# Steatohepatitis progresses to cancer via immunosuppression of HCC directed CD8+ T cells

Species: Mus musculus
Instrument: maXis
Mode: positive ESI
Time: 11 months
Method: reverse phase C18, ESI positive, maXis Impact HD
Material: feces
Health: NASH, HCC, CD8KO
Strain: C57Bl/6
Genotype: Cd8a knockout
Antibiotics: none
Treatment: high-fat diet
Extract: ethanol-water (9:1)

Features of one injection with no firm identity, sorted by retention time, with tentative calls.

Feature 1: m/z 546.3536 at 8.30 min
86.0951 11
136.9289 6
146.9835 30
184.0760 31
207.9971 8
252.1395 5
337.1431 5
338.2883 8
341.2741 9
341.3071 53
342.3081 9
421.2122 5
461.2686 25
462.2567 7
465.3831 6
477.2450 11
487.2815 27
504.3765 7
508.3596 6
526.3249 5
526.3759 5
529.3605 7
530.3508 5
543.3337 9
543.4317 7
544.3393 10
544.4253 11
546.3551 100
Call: Tentatively the lipid LPC 18:0 or its isomer PC O-18:0 (C26H54NO7P, [M+Na]+). Confidence 0.69.
Peak formulas, by exact mass: 546.3551 precursor | 487.2815 C23H45NaO7P+ (loss of C3H9N) | 461.2686 C21H43NaO7P+ (loss of C5H11N) | 341.3071 C21H41O3+

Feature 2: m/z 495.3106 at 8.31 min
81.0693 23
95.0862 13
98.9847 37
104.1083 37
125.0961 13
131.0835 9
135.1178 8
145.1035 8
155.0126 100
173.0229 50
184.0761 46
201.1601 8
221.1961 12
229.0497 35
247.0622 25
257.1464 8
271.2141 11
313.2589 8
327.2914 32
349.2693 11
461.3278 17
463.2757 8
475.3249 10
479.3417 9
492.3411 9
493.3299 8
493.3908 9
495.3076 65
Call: Losses from the precursor: H2S to 461.3278. By mass alone: 104.1083 C5H14NO+. Possible markers: 104.1083 (choline). Formula candidates: C26H43N2O7+ (score 0.41, explains 73%).

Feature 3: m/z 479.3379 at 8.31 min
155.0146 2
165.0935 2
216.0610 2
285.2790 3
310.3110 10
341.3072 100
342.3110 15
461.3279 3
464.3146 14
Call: Ion formula probably C28H47O6+. A better scan would help confirm this. Confidence 0.77.
Peak formulas, by exact mass: 341.3072 C21H41O3+

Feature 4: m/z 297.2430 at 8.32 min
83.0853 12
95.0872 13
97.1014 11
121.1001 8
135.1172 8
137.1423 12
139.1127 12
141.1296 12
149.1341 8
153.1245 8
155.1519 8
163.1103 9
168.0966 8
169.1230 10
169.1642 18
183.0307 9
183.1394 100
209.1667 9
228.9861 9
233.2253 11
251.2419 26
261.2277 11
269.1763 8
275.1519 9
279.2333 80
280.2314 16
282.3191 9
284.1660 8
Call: Ion formula probably C18H33O3+. Confidence 0.86.
Peak formulas, by exact mass: 279.2333 C18H31O2+ (loss of H2O) | 251.2419 C17H31O+ (loss of CH2O2) | 183.1394 C11H19O2+ | 169.1230 C10H17O2+ | 149.1341 C11H17+ | 141.1296 C9H17O+ | 139.1127 C9H15O+ | 135.1172 C10H15+ | 97.1014 C7H13+ | 95.0872 C7H11+ | 83.0853 C6H11+

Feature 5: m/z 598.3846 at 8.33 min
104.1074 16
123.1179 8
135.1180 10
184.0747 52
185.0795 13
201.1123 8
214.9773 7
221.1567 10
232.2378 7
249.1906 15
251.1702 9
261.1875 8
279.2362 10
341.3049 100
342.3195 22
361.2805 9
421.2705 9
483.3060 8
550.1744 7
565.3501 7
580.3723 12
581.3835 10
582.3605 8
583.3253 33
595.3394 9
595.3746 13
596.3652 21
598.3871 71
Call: Ion formula probably C32H57NO7P+. A better scan would help confirm this. Confidence 0.69.
Peak formulas, by exact mass: 598.3871 precursor | 582.3605 C31H53NO7P+ (loss of CH4) | 483.3060 C30H44O3P+ | 421.2705 C21H42O6P+ | 361.2805 C23H37O3+ | 342.3195 C24H40N+ | 341.3049 C21H41O3+ | 279.2362 C18H31O2+ | 261.1875 C17H25O2+ | 221.1567 C14H21O2+ | 214.9773 C7H4O6P+ | 201.1123 C10H17O4+ | 184.0747 C5H15NO4P+ | 135.1180 C10H15+ | 123.1179 C9H15+ | 104.1074 C5H14NO+

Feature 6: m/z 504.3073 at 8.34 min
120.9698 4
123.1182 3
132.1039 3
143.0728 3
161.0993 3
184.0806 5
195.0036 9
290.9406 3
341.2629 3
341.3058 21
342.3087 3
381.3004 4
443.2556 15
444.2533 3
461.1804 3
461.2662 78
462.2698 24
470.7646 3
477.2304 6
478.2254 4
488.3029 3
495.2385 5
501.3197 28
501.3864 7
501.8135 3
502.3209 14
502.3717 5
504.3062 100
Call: Likely the lipid LPE 18:0 (C23H48NO7P, [M+Na]+). Confidence 0.82.
Peak formulas, by exact mass: 504.3062 precursor | 461.2662 C21H43NaO7P+ (loss of C2H5N) | 443.2556 C21H41NaO6P+ (loss of C2H7NO) | 381.3004 C21H42NaO4+ | 341.3058 C21H41O3+ | 195.0036 C3H9NaO6P+ | 143.0728 C7H11O3+ | 123.1182 C9H15+ | 120.9698 C2H2O4P+

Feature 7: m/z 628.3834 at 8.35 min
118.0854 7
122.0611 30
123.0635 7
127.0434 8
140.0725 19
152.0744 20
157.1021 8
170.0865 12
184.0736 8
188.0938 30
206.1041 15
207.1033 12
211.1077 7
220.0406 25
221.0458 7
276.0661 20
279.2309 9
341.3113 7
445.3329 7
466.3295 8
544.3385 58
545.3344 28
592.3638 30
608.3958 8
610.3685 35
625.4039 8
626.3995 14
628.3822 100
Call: Losses from the precursor: 2 H2O to 592.3638, C6H10O5 to 466.3295. By mass alone: 118.0854 C5H12NO2+.

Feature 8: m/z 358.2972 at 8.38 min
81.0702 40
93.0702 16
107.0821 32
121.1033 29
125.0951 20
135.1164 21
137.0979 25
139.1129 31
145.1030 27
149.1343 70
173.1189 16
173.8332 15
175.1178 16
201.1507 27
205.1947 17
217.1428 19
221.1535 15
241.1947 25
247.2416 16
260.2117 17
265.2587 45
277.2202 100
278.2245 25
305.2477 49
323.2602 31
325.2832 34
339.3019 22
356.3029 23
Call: Ion formula probably C20H40NO4+. Confidence 0.57.
Peak formulas, by exact mass: 323.2602 C20H35O3+ (loss of H2O + NH3) | 305.2477 C20H33O2+ (loss of 2 H2O + NH3) | 277.2202 C18H29O2+ (loss of C2H11NO2) | 247.2416 C18H31+ | 241.1947 C18H25+ | 217.1428 C11H21O4+ | 201.1507 C11H21O3+ | 173.1189 C9H17O3+ | 149.1343 C11H17+ | 145.1030 C11H13+ | 139.1129 C9H15O+ | 137.0979 C9H13O+ | 135.1164 C10H15+ | 121.1033 C9H13+ | 93.0702 C7H9+ | 81.0702 C6H9+

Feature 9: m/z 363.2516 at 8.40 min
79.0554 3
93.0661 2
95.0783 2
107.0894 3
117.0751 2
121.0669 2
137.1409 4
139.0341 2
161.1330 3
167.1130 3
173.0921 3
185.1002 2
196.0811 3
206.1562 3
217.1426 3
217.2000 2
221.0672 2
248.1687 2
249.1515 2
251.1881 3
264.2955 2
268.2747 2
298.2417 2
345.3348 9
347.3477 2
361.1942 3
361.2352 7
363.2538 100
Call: Ion formula probably C20H36NaO4+. A better scan would help confirm this.

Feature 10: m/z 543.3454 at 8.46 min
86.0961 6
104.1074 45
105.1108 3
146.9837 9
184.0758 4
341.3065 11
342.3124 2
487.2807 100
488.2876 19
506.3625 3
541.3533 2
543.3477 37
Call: Tentatively the lipid LPS 18:0 (C24H48NO9P, [M+NH4]+). This ion alone may not settle the call. Confidence 0.53.
Peak formulas, by exact mass: 543.3477 precursor | 487.2807 C20H44N2O9P+ (loss of C4H8) | 341.3065 C21H41O3+ | 146.9837 C4H4O4P+ | 104.1074 C5H14NO+ | 86.0961 C5H12N+

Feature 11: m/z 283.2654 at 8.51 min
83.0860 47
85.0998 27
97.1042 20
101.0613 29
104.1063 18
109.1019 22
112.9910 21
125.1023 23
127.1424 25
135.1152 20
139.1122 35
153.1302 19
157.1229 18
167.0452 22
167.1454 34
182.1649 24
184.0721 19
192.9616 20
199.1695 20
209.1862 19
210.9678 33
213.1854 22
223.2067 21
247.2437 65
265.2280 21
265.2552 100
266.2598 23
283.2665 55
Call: Ion formula C18H35O2+; adduct and structure open.

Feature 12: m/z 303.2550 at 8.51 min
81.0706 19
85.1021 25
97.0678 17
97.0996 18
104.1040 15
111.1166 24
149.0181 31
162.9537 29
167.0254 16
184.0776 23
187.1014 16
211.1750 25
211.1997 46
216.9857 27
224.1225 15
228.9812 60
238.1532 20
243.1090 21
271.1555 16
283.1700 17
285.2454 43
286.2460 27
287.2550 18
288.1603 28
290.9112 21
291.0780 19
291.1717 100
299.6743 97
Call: Ion formula probably C17H35O4+. Some main peaks are unassigned, so the spectrum may be mixed.

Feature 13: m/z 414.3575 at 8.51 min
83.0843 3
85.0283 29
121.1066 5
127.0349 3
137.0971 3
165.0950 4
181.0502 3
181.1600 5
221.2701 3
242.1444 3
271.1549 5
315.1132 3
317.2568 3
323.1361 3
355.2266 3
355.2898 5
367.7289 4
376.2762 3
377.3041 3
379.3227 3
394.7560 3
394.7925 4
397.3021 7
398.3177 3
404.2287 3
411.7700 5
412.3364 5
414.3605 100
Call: Ion formula probably C24H48NO4+. A better scan would help confirm this.

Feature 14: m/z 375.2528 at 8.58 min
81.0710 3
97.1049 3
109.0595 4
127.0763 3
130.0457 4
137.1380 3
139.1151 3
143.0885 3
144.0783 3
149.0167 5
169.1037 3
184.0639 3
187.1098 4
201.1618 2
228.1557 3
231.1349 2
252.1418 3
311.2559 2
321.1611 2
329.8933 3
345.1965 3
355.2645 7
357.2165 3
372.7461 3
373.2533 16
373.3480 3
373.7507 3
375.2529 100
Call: Ion formula C21H36NaO4+; adduct and structure open. This ion alone may not settle the call.

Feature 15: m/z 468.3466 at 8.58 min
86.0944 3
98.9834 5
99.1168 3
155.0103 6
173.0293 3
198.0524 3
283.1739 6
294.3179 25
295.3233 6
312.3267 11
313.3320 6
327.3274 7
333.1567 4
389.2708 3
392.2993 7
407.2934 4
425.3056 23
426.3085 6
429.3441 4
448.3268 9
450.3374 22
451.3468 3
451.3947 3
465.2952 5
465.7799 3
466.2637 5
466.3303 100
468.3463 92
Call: Ion formula C23H51NO6P+; adduct and structure open.

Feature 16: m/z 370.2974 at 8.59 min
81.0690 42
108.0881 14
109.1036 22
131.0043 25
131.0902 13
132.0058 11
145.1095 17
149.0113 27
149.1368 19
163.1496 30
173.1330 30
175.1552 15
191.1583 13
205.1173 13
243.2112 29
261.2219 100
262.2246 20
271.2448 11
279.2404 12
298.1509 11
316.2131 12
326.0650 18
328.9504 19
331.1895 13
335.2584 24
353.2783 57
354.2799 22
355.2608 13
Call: Ion formula probably C21H40NO4+.

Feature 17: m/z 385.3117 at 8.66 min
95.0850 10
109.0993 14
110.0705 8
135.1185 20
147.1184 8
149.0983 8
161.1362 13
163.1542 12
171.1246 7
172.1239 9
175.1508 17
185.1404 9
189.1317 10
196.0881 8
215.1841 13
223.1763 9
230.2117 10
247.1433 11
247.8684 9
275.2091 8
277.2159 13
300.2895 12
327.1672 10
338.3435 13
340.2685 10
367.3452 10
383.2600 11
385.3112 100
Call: Ion formula probably C26H41O2+. A better scan would help confirm this.

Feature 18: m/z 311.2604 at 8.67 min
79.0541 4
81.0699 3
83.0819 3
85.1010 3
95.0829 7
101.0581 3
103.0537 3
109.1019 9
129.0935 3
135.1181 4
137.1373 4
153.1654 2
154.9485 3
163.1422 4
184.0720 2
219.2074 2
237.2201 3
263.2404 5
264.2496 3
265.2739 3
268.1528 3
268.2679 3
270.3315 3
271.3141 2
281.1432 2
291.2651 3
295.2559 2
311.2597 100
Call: Ion formula probably C19H35O3+.

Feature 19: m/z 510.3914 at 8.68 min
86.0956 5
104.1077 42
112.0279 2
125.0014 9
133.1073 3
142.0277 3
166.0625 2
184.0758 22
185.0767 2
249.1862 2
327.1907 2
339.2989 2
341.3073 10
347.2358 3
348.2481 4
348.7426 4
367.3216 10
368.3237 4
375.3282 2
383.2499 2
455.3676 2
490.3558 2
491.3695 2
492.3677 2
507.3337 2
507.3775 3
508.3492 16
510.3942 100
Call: Ion C26H57NO6P+, likely [M+H]+ of C26H56NO6P; structure open. Confidence 0.83.
Peak formulas, by exact mass: 510.3942 precursor | 367.3216 C23H43O3+ | 341.3073 C21H41O3+ | 249.1862 C16H25O2+ | 166.0625 C5H13NO3P+ | 142.0277 C2H9NO4P+ | 125.0014 C2H6O4P+ | 104.1077 C5H14NO+ | 86.0956 C5H12N+
